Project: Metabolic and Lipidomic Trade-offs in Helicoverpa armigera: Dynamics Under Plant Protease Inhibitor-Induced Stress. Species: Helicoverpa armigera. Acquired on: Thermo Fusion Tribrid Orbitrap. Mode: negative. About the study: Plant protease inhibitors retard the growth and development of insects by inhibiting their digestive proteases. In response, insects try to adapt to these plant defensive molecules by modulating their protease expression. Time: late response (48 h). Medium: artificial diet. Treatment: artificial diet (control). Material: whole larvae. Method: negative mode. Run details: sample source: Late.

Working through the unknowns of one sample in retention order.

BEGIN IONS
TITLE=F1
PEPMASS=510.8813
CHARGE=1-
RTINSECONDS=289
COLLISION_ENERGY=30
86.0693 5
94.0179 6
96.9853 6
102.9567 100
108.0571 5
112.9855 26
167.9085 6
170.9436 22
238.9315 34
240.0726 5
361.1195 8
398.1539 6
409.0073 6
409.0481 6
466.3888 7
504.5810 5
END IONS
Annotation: Likely inorganic or metal-containing ion.

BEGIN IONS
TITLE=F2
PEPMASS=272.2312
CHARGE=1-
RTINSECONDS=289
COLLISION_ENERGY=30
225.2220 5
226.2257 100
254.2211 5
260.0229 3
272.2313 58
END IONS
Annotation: The ion is C16H31O3-. The selected precursor is its M+1 isotope peak.

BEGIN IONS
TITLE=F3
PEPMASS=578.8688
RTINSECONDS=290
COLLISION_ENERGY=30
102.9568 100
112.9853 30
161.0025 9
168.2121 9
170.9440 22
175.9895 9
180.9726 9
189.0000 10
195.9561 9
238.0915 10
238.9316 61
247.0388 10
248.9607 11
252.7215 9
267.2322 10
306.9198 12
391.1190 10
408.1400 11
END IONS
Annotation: Likely inorganic or metal-containing ion.

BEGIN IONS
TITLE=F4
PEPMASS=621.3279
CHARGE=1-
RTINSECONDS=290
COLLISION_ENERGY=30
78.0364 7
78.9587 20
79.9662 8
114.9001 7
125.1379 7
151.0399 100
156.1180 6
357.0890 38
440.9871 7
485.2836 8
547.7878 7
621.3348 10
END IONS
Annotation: Ion formula probably C33H49O11-. This scan alone may not settle the call.
Peak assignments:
- m/z 621.3348 C33H49O11- (precursor)
- m/z 151.0399 C8H7O3-

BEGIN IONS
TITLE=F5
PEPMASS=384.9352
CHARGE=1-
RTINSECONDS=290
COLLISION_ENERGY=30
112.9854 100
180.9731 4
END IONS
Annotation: Probably not a sample metabolite as such: salt cluster ion, C6O6F9Na2-.

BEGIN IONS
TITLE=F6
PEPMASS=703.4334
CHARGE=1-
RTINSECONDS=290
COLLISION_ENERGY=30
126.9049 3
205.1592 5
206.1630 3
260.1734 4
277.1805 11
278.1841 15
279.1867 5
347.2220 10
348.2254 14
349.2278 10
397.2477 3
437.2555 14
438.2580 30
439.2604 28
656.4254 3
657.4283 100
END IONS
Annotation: Ion formula probably C40H61O10-. The selected precursor is its M+2 isotope peak.

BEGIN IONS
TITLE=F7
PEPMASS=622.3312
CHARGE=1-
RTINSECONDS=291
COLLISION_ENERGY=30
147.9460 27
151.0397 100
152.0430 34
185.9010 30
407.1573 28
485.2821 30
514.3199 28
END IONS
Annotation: Ion formula probably C33H49O11-. The selected precursor is its M+1 isotope peak.

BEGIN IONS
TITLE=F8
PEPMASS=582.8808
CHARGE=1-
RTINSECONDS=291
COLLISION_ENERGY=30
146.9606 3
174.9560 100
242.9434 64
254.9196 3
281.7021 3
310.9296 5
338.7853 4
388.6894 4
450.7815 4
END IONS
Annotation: Likely inorganic or metal-containing ion.

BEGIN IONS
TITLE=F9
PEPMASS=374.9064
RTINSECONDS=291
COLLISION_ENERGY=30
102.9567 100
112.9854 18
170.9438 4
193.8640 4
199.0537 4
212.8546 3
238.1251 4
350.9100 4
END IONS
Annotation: Probably not a sample metabolite as such: salt cluster ion, C5H5O10ClNa5-.

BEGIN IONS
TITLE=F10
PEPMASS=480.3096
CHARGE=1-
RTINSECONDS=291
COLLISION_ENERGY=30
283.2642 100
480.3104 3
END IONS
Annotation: Likely the lipid LPE 18:0 (C23H48NO7P, [M-H]-).
Peak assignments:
- m/z 480.3104 C23H47NO7P- (precursor)
- m/z 283.2642 C18H35O2-

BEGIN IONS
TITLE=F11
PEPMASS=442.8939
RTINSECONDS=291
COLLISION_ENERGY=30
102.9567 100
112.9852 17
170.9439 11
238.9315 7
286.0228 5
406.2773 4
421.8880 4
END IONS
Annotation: Likely inorganic or metal-containing ion.

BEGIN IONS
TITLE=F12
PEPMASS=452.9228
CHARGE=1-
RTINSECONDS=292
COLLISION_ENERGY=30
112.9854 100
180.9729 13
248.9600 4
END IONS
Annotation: Likely inorganic or metal-containing ion.

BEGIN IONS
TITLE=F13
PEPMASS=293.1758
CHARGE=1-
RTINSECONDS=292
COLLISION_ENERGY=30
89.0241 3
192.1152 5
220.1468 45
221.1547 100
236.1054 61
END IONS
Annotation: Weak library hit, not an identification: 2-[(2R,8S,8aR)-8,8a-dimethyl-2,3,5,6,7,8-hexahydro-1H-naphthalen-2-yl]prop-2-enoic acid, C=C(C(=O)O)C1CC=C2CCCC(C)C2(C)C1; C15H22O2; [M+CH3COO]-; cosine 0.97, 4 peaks. Candidate ion formulas, none certain: C17H25O4- (score 0.84, explains 87%).

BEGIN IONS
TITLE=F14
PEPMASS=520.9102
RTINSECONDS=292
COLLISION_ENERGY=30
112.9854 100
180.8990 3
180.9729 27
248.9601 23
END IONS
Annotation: Likely inorganic or metal-containing ion.

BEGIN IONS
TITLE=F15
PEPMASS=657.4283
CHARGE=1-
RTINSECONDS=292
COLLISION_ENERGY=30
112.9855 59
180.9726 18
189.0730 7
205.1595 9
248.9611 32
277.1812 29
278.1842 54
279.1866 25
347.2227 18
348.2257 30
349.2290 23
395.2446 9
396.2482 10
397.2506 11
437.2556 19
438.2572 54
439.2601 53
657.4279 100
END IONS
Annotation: Ion formula probably C39H59O8-. The selected precursor is its M+2 isotope peak.

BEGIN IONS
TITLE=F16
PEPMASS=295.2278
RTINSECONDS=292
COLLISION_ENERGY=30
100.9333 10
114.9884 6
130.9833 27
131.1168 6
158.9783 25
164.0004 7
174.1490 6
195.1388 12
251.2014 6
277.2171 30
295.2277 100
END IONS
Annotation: The ion is C18H31O3-.

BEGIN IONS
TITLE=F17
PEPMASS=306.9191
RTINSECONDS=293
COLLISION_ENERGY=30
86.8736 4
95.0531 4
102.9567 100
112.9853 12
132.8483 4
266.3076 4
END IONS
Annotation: Likely inorganic or metal-containing ion.

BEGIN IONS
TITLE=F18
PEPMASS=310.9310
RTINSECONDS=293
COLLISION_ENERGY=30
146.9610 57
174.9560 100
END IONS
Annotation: Likely inorganic or metal-containing ion. The spectrum may be mixed.

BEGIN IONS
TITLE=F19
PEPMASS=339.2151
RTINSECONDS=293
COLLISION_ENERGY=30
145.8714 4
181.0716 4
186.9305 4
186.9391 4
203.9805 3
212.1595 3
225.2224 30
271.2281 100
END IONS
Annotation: Ion formula probably C17H32NaO5-. Another ion of the same compound would help confirm this.
Peak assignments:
- m/z 271.2281 C16H31O3-
- m/z 225.2224 C15H29O-

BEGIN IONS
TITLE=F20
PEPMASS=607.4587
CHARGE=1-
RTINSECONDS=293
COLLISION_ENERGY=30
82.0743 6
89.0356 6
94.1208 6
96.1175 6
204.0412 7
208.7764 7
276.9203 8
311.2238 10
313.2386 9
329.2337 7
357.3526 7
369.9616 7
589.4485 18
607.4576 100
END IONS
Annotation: Ion formula probably C36H63O7-.

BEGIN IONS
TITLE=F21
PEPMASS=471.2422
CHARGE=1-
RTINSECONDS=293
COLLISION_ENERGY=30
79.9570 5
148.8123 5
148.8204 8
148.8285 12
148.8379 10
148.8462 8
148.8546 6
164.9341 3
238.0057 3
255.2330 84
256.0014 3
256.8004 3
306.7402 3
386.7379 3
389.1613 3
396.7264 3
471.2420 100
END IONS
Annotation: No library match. Candidate ion formulas, none certain: C27H35O7- (score 0.16, explains 30%).

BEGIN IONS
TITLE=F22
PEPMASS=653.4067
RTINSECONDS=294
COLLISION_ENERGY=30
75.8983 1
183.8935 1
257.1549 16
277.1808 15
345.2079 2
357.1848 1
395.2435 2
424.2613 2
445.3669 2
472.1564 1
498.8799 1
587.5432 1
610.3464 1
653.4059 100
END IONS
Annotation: Ion formula probably C39H57O8-.
Ranked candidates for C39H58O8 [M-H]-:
- CC(C)(C)c1cc(C=CC(=O)OCC(CO)(CO)COC(=O)CCc2cc(C(C)(C)C)c(O)c(C(C)(C)C)c2)cc(C(C)(C)C)c1O (in silico): 12%
- not listed: 88%
Peak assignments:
- m/z 653.4059 C39H57O8- (precursor)
- m/z 445.3669 C29H49O3-
- m/z 395.2435 C22H35O6-
- m/z 357.1848 C25H25O2-
- m/z 345.2079 C21H29O4-
- m/z 277.1808 C17H25O3-
- m/z 257.1549 C17H21O2-

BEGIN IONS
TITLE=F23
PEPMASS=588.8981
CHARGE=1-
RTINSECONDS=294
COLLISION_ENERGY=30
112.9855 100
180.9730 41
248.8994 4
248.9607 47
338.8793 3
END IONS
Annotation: Likely inorganic or metal-containing ion.

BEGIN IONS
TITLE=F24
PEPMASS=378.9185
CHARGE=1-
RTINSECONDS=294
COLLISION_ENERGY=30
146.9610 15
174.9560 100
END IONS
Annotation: Likely inorganic or metal-containing ion.

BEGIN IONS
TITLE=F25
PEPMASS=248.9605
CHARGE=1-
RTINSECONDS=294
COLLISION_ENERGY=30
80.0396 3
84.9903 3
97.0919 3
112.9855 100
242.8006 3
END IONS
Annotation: Likely inorganic or metal-containing ion.
